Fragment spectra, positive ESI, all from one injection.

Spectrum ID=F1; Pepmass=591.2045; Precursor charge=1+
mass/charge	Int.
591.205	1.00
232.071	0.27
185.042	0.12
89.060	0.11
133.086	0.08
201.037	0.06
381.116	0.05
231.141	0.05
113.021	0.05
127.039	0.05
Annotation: Ion C27H36NaO13+, likely [M+Na]+ of C27H36O13; structure open. Estimated probability 0.95. Observed at 2.4 min.
Ranked candidates for C27H36O13 [M+Na]+: Citrusin B, COc1cc(C(O)C(CO)Oc2c(OC)cc(C=CCO)cc2OC)ccc1OC1OC(CO)C(O)C(O)C1O 6%; COc1cc(C(O)C(COC2OC(CO)C(O)C(O)C2O)Oc2c(OC)cc(C=CCO)cc2OC)ccc1O 5%; Guaiacylglycerol beta-sinapyl ether 7-O-glucoside, COc1cc(C(OC2OC(CO)C(O)C(O)C2O)C(CO)Oc2c(OC)cc(C=CCO)cc2OC)ccc1O 5%; none of these 84%
Fragment ions: 89.060 = C4H9O2+; 113.021 = C3H6NaO3+; 127.039 = C6H7O3+; 133.086 = C6H13O3+; 185.042 = C6H10NaO5+; 201.037 = C6H10NaO6+; 232.071 = C11H13NaO4+•; 591.205 = precursor

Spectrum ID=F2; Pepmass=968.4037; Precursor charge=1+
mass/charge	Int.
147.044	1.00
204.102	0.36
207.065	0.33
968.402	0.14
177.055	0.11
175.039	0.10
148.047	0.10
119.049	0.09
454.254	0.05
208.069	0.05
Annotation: Ion formula probably C48H62N3O18+. Estimated probability 0.56. Observed at 2.5 min.
Fragment ions: 119.049 = C8H7O+; 147.044 = C9H7O2+; 175.039 = C10H7O3+; 177.055 = C10H9O3+; 204.102 = C12H14NO2+; 207.065 = C11H11O4+; 968.402 = precursor

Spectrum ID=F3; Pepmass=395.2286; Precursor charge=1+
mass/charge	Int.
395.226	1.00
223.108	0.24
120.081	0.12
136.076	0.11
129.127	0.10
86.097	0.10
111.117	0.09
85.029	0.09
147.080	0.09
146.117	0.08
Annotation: Formula candidates: C19H31N4O5+, score 0.22. Low-mass fragments fit 120.081 C8H10N+, 111.117 C8H15+, 86.097 C5H12N+, 85.029 C4H5O2+. Often a marker: 120.081 (phenylalanine immonium), 86.097 (leucine or isoleucine immonium); isomers are possible. Observed at 2.5 min.

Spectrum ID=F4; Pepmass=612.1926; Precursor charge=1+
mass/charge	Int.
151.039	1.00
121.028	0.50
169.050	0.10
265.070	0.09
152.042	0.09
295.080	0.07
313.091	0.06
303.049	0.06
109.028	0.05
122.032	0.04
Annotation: [M+NH4]+ of C27H30O15; probably COc1cc2ccc1OC1OC(COC(=O)c3ccc(cc3)OC3OC(COC2=O)C(O)C(O)C3O)C(O)C(O)C1O or a near isomer. Likely class: Tannins. Estimated probability 0.72. Observed at 2.5 min.
Ranked candidates for C27H30O15 [M+NH4]+: COc1cc2ccc1OC1OC(COC(=O)c3ccc(cc3)OC3OC(COC2=O)C(O)C(O)C3O)C(O)C(O)C1O 72%; none of these 28%
Fragment ions: 109.028 = C6H5O2+; 121.028 = C7H5O2+; 151.039 = C8H7O3+; 169.050 = C8H9O4+; 265.070 = C13H13O6+; 295.080 = C14H15O7+; 303.049 = C15H11O7+; 313.091 = C14H17O8+

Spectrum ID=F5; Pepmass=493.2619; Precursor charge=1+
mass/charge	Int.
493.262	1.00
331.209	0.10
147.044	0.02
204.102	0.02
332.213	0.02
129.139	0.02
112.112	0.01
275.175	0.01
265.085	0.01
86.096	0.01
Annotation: Ion formula probably C21H42NaO11+. This scan alone may not settle the call. Estimated probability 0.72. Observed at 2.5 min.
Fragment ions: 147.044 = C9H7O2+; 331.209 = C15H32NaO6+; 493.262 = precursor

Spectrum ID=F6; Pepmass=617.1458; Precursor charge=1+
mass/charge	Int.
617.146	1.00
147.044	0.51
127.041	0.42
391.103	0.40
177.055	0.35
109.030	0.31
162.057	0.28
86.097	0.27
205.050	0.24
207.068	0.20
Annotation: Low-mass fragments fit 86.097 C5H12N+. Often a marker: 86.097 (leucine or isoleucine immonium); isomers are possible. Observed at 2.5 min.

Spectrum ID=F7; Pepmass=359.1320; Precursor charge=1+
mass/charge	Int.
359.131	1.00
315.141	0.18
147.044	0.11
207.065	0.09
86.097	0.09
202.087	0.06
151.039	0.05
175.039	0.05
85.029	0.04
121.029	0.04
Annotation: Mass differences fit CO2 to 315.141. Low-mass fragments fit 86.097 C5H12N+, 85.029 C4H5O2+. Often a marker: 86.097 (leucine or isoleucine immonium); isomers are possible. Observed at 2.5 min.

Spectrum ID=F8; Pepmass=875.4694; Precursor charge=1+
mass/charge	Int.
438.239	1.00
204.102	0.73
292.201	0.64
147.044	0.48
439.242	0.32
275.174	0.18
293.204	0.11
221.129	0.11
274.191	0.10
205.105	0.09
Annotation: Ion formula probably C50H63N6O8+. Estimated probability 0.67. Observed at 2.5 min.
Fragment ions: 147.044 = C9H7O2+; 204.102 = C12H14NO2+; 221.129 = C12H17N2O2+; 274.191 = C16H24N3O+; 292.201 = C16H26N3O2+; 438.239 = C25H32N3O4+

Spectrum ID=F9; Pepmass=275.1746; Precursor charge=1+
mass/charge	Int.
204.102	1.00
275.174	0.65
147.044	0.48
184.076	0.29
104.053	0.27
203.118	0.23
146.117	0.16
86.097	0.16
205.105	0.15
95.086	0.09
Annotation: Ion formula probably C16H23N2O2+. Possibly formed in the source. Estimated probability 0.86. Observed at 2.5 min.
Fragment ions: 86.097 = C5H12N+; 95.086 = C7H11+; 146.117 = C7H16NO2+; 147.044 = C9H7O2+; 203.118 = C12H15N2O+ (loss of C4H8O); 204.102 = C12H14NO2+ (loss of C4H9N); 275.174 = precursor

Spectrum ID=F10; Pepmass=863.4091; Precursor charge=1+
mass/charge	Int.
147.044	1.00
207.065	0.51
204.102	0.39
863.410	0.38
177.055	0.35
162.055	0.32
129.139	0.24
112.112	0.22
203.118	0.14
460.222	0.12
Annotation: Low-mass fragments fit 129.139 C7H17N2+, 112.112 C7H14N+. Observed at 2.5 min.

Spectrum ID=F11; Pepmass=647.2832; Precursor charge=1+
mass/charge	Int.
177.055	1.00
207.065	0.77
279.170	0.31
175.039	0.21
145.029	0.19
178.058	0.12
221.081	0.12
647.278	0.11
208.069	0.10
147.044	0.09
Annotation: Ion C32H43N2O12+, likely [M+H]+ of C32H42N2O12; structure open. Estimated probability 0.78. Observed at 2.6 min.
Fragment ions: 145.029 = C9H5O2+; 147.044 = C9H7O2+; 175.039 = C10H7O3+; 177.055 = C10H9O3+; 207.065 = C11H11O4+; 221.081 = C12H13O4+; 279.170 = C15H23N2O3+; 647.278 = precursor

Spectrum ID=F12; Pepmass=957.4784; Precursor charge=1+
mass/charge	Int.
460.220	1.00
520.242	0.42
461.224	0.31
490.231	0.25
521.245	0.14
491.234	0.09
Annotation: Tentatively COc1cc(C=CC(=O)NCCCCNCCCNC(=O)C=Cc2ccc(O)cc2)ccc1O or a related isomer (C26H33N3O5, [2M+Na]+). Another ion of the same compound would help confirm this. Estimated probability 0.51. Observed at 2.6 min.

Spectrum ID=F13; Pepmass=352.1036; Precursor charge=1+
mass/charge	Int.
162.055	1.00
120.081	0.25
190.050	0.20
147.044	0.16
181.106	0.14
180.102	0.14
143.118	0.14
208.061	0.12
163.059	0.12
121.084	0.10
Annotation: Ion formula probably C16H18NO8+. This scan alone may not settle the call. Estimated probability 0.87. Observed at 2.6 min.
Fragment ions: 120.081 = C8H10N+; 147.044 = C9H7O2+; 162.055 = C9H8NO2+; 180.102 = C10H14NO2+; 190.050 = C10H8NO3+; 208.061 = C10H10NO4+

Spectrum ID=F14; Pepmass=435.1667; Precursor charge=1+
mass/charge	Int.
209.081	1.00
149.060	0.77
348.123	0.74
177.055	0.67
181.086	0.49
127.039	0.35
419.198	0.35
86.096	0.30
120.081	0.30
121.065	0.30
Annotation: Formula candidates: C23H23N4O5+, score 0.15. Low-mass fragments fit 120.081 C8H10N+, 86.096 C5H12N+. Often a marker: 120.081 (phenylalanine immonium), 86.096 (leucine or isoleucine immonium); isomers are possible. Observed at 2.6 min.

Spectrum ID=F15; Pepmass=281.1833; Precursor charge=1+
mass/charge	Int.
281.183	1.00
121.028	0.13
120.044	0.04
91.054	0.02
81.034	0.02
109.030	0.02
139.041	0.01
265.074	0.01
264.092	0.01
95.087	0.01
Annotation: Low-mass fragments fit 95.087 C7H11+. Observed at 2.6 min.

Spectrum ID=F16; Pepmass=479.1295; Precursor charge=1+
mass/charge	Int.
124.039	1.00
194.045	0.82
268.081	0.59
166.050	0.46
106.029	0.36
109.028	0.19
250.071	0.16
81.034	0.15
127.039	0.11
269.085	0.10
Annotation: Formula candidates: C21H23N2O11+, score 0.22. Observed at 2.6 min.

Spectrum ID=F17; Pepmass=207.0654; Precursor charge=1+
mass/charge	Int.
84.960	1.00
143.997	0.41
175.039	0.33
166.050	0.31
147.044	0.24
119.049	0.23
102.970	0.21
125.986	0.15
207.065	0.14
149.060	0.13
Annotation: Reads as calcium adduct ion (CaC5H15N2O4+). Estimated probability 0.87. Observed at 2.6 min.

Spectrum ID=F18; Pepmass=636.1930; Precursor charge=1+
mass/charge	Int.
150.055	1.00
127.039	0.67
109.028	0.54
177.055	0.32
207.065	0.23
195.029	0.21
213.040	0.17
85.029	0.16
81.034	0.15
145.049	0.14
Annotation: Low-mass fragments fit 85.029 C4H5O2+. Observed at 2.6 min.

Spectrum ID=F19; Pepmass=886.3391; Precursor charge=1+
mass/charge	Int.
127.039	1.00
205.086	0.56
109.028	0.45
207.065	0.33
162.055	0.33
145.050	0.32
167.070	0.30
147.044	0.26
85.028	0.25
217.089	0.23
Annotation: Low-mass fragments fit 85.028 C4H5O2+. Observed at 2.7 min.

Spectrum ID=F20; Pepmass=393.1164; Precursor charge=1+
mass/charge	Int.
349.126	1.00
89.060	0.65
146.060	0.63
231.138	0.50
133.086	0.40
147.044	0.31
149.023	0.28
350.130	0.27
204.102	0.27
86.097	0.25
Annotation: Mass differences fit CO2 to 349.126. Low-mass fragments fit 89.060 C4H9O2+, 86.097 C5H12N+. Often a marker: 89.060 (polyethylene glycol unit), 86.097 (leucine or isoleucine immonium); isomers are possible. Observed at 2.7 min.

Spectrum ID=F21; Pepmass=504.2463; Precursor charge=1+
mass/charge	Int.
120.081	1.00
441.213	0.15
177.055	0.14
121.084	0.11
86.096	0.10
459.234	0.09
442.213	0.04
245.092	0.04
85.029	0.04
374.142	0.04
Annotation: Ion C27H35N3NaO5+, likely [M+Na]+ of C27H35N3O5; structure open. Another ion of the same compound would help confirm this. Estimated probability 0.80. Observed at 2.7 min.
Fragment ions: 86.096 = C5H12N+; 120.081 = C8H10N+; 177.055 = C10H9O3+; 441.213 = C26H30N2NaO3+ (loss of CH5NO2)

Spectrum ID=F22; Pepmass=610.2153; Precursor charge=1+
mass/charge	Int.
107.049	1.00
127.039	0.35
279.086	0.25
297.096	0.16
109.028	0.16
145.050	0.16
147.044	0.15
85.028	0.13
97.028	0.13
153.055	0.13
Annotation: Ion formula probably C28H36NO14+. Estimated probability 0.70. Observed at 2.7 min.
Fragment ions: 85.028 = C4H5O2+; 97.028 = C5H5O2+; 107.049 = C7H7O+; 109.028 = C6H5O2+; 127.039 = C6H7O3+; 145.050 = C6H9O4+; 147.044 = C9H7O2+; 153.055 = C8H9O3+; 279.086 = C14H15O6+; 297.096 = C14H17O7+

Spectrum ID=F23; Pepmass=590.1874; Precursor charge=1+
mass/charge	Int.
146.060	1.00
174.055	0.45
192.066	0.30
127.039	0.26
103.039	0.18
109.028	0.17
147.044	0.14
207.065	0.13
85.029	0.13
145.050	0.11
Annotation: Ion C28H32NO13+, likely [M+H]+ of C28H31NO13; structure open. Estimated probability 0.80. Observed at 2.7 min.
Fragment ions: 85.029 = C4H5O2+; 103.039 = C4H7O3+; 109.028 = C6H5O2+; 127.039 = C6H7O3+; 145.050 = C6H9O4+; 146.060 = C9H8NO+; 147.044 = C9H7O2+; 174.055 = C10H8NO2+; 192.066 = C10H10NO3+; 207.065 = C11H11O4+

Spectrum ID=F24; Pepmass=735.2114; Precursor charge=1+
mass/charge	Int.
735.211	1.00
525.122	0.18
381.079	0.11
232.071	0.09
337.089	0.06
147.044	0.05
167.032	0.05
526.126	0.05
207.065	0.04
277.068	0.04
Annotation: Ion C32H40NaO18+, likely [M+Na]+ of C32H40O18; structure open. Estimated probability 0.74. Observed at 2.7 min.
Fragment ions: 147.044 = C9H7O2+; 167.032 = C6H8NaO4+; 207.065 = C11H11O4+; 232.071 = C11H13NaO4+•; 277.068 = C12H14NaO6+; 337.089 = C14H18NaO8+; 735.211 = precursor

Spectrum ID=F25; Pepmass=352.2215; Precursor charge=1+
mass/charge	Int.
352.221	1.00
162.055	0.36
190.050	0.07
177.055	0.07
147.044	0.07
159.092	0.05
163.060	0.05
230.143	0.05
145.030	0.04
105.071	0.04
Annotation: Low-mass fragments fit 159.092 C10H11N2+, 105.071 C8H9+. Observed at 2.7 min.

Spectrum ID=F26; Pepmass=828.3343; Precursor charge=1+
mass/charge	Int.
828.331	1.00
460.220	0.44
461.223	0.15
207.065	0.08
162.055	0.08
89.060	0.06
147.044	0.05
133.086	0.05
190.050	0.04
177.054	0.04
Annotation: Ion C42H51N3NaO13+, likely [M+Na]+ of C42H51N3O13; structure open. Another ion of the same compound would help confirm this. Estimated probability 0.81. Observed at 2.7 min.
Fragment ions: 89.060 = C4H9O2+; 133.086 = C6H13O3+; 147.044 = C9H7O2+; 162.055 = C9H8NO2+; 177.054 = C10H9O3+; 190.050 = C10H8NO3+; 207.065 = C11H11O4+; 828.331 = precursor

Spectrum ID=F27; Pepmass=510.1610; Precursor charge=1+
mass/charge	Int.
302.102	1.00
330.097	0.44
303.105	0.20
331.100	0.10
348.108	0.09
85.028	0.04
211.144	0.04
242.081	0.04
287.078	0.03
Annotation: Ion C23H28NO12+, likely [M+H]+ of C23H27NO12; structure open. Estimated probability 0.70. Observed at 2.7 min.
Fragment ions: 302.102 = C16H16NO5+; 330.097 = C17H16NO6+; 348.108 = C17H18NO7+

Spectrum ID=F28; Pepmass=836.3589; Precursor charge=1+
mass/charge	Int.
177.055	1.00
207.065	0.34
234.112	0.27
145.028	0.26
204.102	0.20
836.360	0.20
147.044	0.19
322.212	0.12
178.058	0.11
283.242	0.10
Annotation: Ion C43H54N3O14+, likely [M+H]+ of C43H53N3O14; structure open. This scan alone may not settle the call. Estimated probability 0.75. Observed at 2.7 min.
Fragment ions: 145.028 = C9H5O2+; 147.044 = C9H7O2+; 177.055 = C10H9O3+; 204.102 = C12H14NO2+; 207.065 = C11H11O4+; 234.112 = C13H16NO3+; 283.242 = C21H31+; 322.212 = C17H28N3O3+; 836.360 = precursor

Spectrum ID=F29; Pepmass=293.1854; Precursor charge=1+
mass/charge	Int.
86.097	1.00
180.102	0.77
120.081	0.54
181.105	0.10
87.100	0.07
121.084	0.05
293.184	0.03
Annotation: Tentatively COC(=O)C(Cc1ccccc1)NC(=O)C(N)CC(C)C or a related isomer (C16H24N2O3, [M+H]+). Likely class: Carboxylic acids and derivatives. Estimated probability 0.70. Observed at 2.7 min.
Ranked candidates for C16H24N2O3 [M+H]+: COC(=O)C(Cc1ccccc1)NC(=O)C(N)CC(C)C 70%; none of these 30%
Fragment ions: 86.097 = C5H12N+; 120.081 = C8H10N+; 180.102 = C10H14NO2+; 293.184 = precursor

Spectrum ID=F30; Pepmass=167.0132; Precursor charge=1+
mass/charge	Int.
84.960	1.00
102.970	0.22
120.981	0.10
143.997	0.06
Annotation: Likely inorganic or metal-containing ion. Estimated probability 0.80. Observed at 2.8 min.

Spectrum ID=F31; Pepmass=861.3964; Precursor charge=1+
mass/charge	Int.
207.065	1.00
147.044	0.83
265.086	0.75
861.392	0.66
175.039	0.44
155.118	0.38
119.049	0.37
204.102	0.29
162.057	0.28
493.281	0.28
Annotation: Unassigned. Observed at 2.8 min.

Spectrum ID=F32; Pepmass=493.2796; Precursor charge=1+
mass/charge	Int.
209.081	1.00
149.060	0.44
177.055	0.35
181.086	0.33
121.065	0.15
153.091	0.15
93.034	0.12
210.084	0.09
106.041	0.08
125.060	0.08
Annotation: Tentatively O=C1C2c3cc(ccc3OC2c2ccc(O)cc2)C2CC(O)=NCCCN1CCCCNCCCN2 or a related isomer (C28H36N4O4, [M+H]+). This scan alone may not settle the call. Estimated probability 0.50. Observed at 2.8 min.
Ranked candidates for C28H36N4O4 [M+H]+: O=C1C2c3cc(ccc3OC2c2ccc(O)cc2)C2CC(O)=NCCCN1CCCCNCCCN2 28%; O=C1CC2NCCCNCCCCN(CCCN1)C(=O)C=Cc1ccc(O)c(c1)Oc1ccc2cc1 10%; O=C1CC2NCCCNCCCCN(CCCN1)C(=O)C1c3c(cccc32)OC1c1ccc(O)cc1 9%; O=C1CC2NCCCCNCCCN(CCCN1)C(=O)C1c3cc2ccc3OC1c1ccc(O)cc1 5%; none of these 48%
Fragment ions: 93.034 = C6H5O+; 121.065 = C8H9O+; 125.060 = C7H9O2+; 149.060 = C9H9O2+; 153.091 = C9H13O2+; 177.055 = C10H9O3+; 181.086 = C10H13O3+

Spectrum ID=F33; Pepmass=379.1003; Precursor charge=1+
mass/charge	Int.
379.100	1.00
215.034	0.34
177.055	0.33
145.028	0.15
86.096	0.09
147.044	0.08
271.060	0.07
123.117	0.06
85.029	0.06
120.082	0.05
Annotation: Low-mass fragments fit 123.117 C9H15+, 86.096 C5H12N+, 85.029 C4H5O2+. Often a marker: 86.096 (leucine or isoleucine immonium); isomers are possible. Observed at 2.8 min.

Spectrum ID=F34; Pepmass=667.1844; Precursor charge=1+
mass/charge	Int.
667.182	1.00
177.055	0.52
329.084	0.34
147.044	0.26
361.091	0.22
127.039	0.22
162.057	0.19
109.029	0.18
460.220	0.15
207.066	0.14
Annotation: Unknown. Observed at 2.8 min.

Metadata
Source: Zea mays with Bacillus subtilis
Instrument: Q-Exactive
Study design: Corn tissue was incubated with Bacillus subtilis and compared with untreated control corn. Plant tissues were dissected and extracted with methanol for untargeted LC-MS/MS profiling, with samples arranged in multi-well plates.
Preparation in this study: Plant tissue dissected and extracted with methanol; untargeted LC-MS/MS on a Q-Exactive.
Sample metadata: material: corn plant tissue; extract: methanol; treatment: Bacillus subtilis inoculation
Dataset: Corn-Bacillus Interaction V
Keywords: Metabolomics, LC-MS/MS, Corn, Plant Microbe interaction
